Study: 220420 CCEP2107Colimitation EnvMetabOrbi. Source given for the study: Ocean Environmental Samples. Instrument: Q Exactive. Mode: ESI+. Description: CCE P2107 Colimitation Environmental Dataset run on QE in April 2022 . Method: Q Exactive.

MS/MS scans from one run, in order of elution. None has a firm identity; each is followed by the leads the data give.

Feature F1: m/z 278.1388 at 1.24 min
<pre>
mz[83.049] = 2 "C5H7O+"
mz[85.028] = 2 "C4H5O2+"
mz[110.060] = 2 "C6H8NO+"
mz[111.044] = 4 "C6H7O2+"
mz[118.086] = 3 "C5H12NO2+"
mz[126.055] = 1 "C6H8NO2+"
mz[128.070] = 4 "C6H10NO2+"
mz[129.055] = 2 "C6H9O3+"
mz[142.086] = 2 "C7H12NO2+"
mz[158.082] = 1 "C7H12NO3+"
mz[218.118] = 1 "C13H16NO2+ loss of C2H4O2"
mz[225.076] = 2
mz[228.123] = 1 "C11H18NO4+ loss of C4H2"
mz[232.097] = 2 "C13H14NO3+ loss of C2H6O"
mz[232.134] = 2 "C14H18NO2+ loss of CH2O2"
mz[233.129] = 2
mz[242.155] = 2
mz[246.134] = 2
mz[250.107] = 1 "C13H16NO4+ loss of C2H4"
mz[260.130] = 4
mz[261.124] = 3
mz[278.140] = 100 "C15H20NO4+ (precursor)"
</pre>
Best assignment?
Composition C15H20NO4+; not identified further.

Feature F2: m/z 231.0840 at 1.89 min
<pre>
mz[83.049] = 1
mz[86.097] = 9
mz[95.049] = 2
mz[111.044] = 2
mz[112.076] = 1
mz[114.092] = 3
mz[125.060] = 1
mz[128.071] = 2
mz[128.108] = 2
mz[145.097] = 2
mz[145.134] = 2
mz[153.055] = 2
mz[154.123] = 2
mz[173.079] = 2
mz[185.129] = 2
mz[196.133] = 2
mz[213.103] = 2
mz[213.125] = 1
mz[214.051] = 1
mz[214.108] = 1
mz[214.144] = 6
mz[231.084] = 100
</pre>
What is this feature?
Small ions: 128.071 C6H10NO2+, 112.076 C6H10NO+, 95.049 C6H7O+. Formula: undetermined. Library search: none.

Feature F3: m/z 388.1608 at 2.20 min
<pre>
mz[201.091] = 24 "C13H13O2+"
mz[215.106] = 23 "C14H15O2+"
mz[217.086] = 23
mz[233.081] = 27
mz[243.103] = 24 "C15H15O3+"
mz[261.076] = 38 "C14H13O5+"
mz[261.111] = 27
mz[271.097] = 27 "C16H15O4+"
mz[279.087] = 27 "C14H15O6+"
mz[289.071] = 38 "C15H13O6+ loss of C2H13NO3"
mz[289.108] = 54 "C16H17O5+ loss of CH9NO4"
mz[307.082] = 68 "C15H15O7+ loss of C2H11NO2"
mz[307.118] = 56 "C16H19O6+ loss of CH7NO3"
mz[317.102] = 55 "C17H17O6+ loss of H9NO3"
mz[325.092] = 51 "C15H17O8+ loss of C2H9NO"
mz[325.130] = 23 "C16H21O7+ loss of CH5NO2"
mz[335.076] = 62
mz[335.113] = 100 "C17H19O7+ loss of 2 H2O + NH3"
mz[353.087] = 100
mz[353.124] = 88 "C17H21O8+ loss of H2O + NH3"
mz[371.091] = 51
mz[371.141] = 43
</pre>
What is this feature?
Likely formula C17H22O9 ([M+NH4]+, ion C17H26NO9+).
